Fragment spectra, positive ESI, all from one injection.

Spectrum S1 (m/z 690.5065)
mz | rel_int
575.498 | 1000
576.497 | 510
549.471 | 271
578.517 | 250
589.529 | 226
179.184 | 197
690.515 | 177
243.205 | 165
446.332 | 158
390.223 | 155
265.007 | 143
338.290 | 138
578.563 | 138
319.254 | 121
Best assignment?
Composition C37H73NO8P+; not identified further. RT 9.4 min.

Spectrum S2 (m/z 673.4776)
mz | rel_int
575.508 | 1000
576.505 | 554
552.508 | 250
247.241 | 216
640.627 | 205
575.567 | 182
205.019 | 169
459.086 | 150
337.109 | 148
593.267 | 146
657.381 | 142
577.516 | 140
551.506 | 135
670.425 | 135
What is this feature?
Fragments: 577.516 C37H69O4+, 247.241 C18H31+. Composition C37H70O8P+; not identified further. RT 9.5 min.

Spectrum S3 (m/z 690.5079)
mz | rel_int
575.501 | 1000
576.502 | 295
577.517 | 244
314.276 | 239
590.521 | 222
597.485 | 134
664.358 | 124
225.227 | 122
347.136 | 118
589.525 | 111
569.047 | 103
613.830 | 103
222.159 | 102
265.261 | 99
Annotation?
Tentative composition C37H73NO8P+. RT 9.5 min.

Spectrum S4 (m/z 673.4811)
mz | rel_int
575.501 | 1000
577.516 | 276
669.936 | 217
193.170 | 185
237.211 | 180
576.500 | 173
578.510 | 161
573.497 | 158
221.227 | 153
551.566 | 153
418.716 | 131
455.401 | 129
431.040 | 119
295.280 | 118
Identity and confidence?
Fragment formulas: 577.516 C37H69O4+, 575.501 C37H67O4+. Likely formula C37H69O8P ([M+H]+, ion C37H70O8P+). RT 9.5 min.

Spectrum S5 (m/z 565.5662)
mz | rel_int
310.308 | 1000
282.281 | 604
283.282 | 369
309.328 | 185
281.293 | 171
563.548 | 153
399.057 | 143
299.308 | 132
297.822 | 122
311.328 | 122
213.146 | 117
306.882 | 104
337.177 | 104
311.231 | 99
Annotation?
Composition C36H73N2O2+; not identified further. A better scan would help confirm this. RT 9.5 min.

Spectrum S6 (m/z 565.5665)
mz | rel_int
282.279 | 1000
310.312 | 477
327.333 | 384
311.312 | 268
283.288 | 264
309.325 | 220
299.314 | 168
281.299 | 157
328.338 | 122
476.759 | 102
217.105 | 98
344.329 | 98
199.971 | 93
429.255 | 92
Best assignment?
Tentative composition C36H73N2O2+. RT 9.6 min.

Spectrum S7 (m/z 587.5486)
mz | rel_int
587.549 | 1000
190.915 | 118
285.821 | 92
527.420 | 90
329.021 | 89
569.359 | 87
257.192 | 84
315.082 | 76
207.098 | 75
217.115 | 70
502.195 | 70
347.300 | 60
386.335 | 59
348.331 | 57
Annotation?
Tentative composition C36H72N2NaO2+. Another ion of the same compound would help confirm this. RT 9.6 min.

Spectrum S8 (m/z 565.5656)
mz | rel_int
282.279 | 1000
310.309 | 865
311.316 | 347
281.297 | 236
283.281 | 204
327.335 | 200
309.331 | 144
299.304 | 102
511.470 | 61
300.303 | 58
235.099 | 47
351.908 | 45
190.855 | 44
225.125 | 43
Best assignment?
Likely N-[2-(hexadecanoylamino)ethyl]octadecanamide, CCCCCCCCCCCCCCCCCC(=O)NCCNC(=O)CCCCCCCCCCCCCCC or a close isomer (C36H72N2O2, [M+H]+). Likely class: Fatty Acyls. A better scan would help confirm this. RT 9.6 min.
Ranked candidates for C36H72N2O2 [M+H]+: N-[2-(hexadecanoylamino)ethyl]octadecanamide, CCCCCCCCCCCCCCCCCC(=O)NCCNC(=O)CCCCCCCCCCCCCCC, p=74% | not listed, p=26%

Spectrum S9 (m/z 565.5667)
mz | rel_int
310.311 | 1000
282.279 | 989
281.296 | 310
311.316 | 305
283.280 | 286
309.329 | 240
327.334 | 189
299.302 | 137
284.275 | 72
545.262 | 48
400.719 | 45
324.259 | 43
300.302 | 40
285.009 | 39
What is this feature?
Likely N-[2-(hexadecanoylamino)ethyl]octadecanamide, CCCCCCCCCCCCCCCCCC(=O)NCCNC(=O)CCCCCCCCCCCCCCC or a close isomer (C36H72N2O2, [M+H]+). A better scan would help confirm this. RT 9.6 min.
Ranked candidates for C36H72N2O2 [M+H]+: N-[2-(hexadecanoylamino)ethyl]octadecanamide, CCCCCCCCCCCCCCCCCC(=O)NCCNC(=O)CCCCCCCCCCCCCCC, p=74% | not listed, p=26%

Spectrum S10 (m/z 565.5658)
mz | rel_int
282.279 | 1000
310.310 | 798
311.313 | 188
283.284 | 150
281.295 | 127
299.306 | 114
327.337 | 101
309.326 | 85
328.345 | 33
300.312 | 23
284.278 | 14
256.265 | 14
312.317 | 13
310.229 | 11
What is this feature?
Assigned ions: 310.310 C20H40NO+, 299.306 C18H39N2O+, 282.279 C18H36NO+, 281.295 C18H37N2+. Likely N-[2-(hexadecanoylamino)ethyl]octadecanamide, CCCCCCCCCCCCCCCCCC(=O)NCCNC(=O)CCCCCCCCCCCCCCC or a close isomer (C36H72N2O2, [M+H]+). RT 9.7 min.
Ranked candidates for C36H72N2O2 [M+H]+: N-[2-(hexadecanoylamino)ethyl]octadecanamide, CCCCCCCCCCCCCCCCCC(=O)NCCNC(=O)CCCCCCCCCCCCCCC, p=73% | not listed, p=27%

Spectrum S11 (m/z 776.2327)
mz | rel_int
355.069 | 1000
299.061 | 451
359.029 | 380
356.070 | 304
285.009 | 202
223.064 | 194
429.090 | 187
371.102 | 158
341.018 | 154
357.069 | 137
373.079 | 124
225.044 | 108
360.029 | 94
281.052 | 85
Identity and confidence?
Likely siloxane background ion. RT 10.0 min.

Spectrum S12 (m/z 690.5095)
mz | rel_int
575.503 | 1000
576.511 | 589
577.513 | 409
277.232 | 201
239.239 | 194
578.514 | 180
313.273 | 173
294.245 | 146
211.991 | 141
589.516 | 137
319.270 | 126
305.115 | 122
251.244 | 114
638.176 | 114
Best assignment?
Composition C37H73NO8P+; not identified further. Likely class: Glycerophospholipids. A better scan would help confirm this. RT 10.1 min.

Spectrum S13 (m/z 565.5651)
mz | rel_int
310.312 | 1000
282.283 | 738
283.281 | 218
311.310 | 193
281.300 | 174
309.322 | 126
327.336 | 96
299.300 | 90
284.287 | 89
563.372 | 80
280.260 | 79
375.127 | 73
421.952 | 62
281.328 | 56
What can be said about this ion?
Composition C36H73N2O2+; not identified further. A better scan would help confirm this. Much of the strong signal is not assigned to this ion. RT 10.1 min.

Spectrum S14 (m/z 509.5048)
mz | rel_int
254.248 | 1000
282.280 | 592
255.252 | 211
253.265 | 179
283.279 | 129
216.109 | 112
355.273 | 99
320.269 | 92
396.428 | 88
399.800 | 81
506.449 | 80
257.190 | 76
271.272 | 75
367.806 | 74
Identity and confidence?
Tentative composition C32H65N2O2+. A better scan would help confirm this. RT 10.6 min.

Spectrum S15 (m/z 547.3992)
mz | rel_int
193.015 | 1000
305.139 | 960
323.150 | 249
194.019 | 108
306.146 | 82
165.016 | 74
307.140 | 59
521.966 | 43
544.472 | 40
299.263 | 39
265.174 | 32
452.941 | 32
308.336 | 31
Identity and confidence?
Likely formula C33H54O6 ([M+H]+, ion C33H55O6+). A better scan would help confirm this. RT 10.8 min.
Ranked candidates for C33H54O6 [M+H]+: trioctyl benzene-1,2,4-tricarboxylate, CCCCCCCCOC(=O)c1ccc(C(=O)OCCCCCCCC)c(C(=O)OCCCCCCCC)c1, p=42% | Tris(2-ethylhexyl)trimellitate, CCCCC(CC)COC(=O)c1ccc(C(=O)OCC(CC)CCCC)c(C(=O)OCC(CC)CCCC)c1, p=24% | not listed, p=34%

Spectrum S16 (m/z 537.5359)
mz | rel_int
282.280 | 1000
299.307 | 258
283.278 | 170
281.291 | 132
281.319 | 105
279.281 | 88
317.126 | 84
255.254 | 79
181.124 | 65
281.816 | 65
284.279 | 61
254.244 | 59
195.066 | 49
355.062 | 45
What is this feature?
Likely formula C34H68N2O2 ([M+H]+, ion C34H69N2O2+). A better scan would help confirm this. RT 11.4 min.
Ranked candidates for C34H68N2O2 [M+H]+: N-[2-(hexadecanoylamino)ethyl]hexadecanamide, CCCCCCCCCCCCCCCC(=O)NCCNC(=O)CCCCCCCCCCCCCCC, p=45% | not listed, p=55%

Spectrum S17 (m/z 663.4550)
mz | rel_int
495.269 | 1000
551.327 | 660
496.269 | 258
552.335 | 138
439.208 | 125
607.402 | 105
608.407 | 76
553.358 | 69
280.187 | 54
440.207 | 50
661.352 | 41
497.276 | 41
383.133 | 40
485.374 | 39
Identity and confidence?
Composition C42H64O4P+; not identified further. A better scan would help confirm this. RT 11.4 min.

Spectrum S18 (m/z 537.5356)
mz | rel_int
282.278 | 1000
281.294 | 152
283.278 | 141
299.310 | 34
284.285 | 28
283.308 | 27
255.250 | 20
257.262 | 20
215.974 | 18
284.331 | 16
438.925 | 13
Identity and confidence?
Fragments: 282.278 C18H36NO+, 281.294 C18H37N2+. [M+H]+ of C34H68N2O2; a weak lead is N-[2-(hexadecanoylamino)ethyl]hexadecanamide, CCCCCCCCCCCCCCCC(=O)NCCNC(=O)CCCCCCCCCCCCCCC or something close to it. RT 11.4 min.
Ranked candidates for C34H68N2O2 [M+H]+: N-[2-(hexadecanoylamino)ethyl]hexadecanamide, CCCCCCCCCCCCCCCC(=O)NCCNC(=O)CCCCCCCCCCCCCCC, p=67% | not listed, p=33%

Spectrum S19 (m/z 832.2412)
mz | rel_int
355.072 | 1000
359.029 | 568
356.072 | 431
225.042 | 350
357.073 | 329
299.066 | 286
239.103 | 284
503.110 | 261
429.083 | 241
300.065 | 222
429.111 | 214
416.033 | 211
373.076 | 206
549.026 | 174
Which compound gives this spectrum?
Likely siloxane background ion. A better scan would help confirm this. RT 11.6 min.

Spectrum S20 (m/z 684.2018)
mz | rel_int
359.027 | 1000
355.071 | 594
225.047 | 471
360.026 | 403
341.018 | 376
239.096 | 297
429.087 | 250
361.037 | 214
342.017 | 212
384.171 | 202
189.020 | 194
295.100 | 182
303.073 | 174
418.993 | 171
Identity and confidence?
Likely siloxane background ion. A better scan would help confirm this. RT 11.8 min.

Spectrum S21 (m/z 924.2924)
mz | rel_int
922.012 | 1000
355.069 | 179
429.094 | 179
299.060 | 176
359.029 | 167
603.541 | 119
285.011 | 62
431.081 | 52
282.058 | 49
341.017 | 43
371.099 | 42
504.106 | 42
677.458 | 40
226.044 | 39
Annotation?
Likely siloxane background ion. A better scan would help confirm this. RT 11.8 min.

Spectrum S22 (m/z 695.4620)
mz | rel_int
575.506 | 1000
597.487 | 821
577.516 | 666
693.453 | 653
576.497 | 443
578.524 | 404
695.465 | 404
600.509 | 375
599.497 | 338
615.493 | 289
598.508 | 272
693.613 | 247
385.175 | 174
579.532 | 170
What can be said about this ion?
Fragment formulas: 615.493 C37H68NaO5+, 597.487 C37H66NaO4+, 385.175 C17H31NaO6P+. Tentative composition C37H69NaO8P+. RT 12.1 min.

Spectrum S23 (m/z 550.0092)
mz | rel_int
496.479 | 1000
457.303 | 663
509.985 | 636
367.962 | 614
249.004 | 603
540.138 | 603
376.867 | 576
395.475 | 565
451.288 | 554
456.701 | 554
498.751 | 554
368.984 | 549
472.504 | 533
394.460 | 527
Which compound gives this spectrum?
Likely inorganic or metal-containing ion. RT 12.3 min.

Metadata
MS platform: maXis
Study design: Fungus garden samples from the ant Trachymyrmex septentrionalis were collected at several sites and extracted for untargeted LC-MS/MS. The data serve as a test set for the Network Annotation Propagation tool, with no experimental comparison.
Method: C18 reversed phase, ESI, maXis Q-TOF
Run type: standard
Data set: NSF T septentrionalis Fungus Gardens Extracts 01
